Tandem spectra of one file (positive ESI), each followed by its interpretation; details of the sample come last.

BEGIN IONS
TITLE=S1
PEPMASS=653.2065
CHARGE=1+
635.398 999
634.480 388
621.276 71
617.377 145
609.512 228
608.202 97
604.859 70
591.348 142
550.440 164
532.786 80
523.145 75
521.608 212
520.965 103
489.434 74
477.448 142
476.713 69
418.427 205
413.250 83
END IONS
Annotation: Best ion formula, uncertain: C30H37O16+. Some main peaks are unassigned, so the spectrum may be mixed. It comes off at 42.0 min. Energy setting: 35.

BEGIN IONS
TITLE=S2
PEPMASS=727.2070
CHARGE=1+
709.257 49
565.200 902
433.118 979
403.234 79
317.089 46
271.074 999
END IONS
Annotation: Best ion formula, uncertain: C32H39O19+. It comes off at 42.4 min. Energy setting: 35.

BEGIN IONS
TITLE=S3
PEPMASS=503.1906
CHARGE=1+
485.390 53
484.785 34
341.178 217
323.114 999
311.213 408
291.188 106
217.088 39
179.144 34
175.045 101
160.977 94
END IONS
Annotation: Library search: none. Tentative formulas, best first: C25H29F2N4O3S+ 0.24. It comes off at 42.9 min. Energy setting: 35.

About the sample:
Listed for the study as a whole: Petroselinum crispum, blank sample
MS platform: LTQ-FT (Thermo Fisher Scientific)
Sample metadata: cultivar: Paramount; treatment: cultivation shelf grown, 15N labeled; organism: Petroselinum crispum; tissue: shoot
Study: LC-MS analysis of parsley
Repository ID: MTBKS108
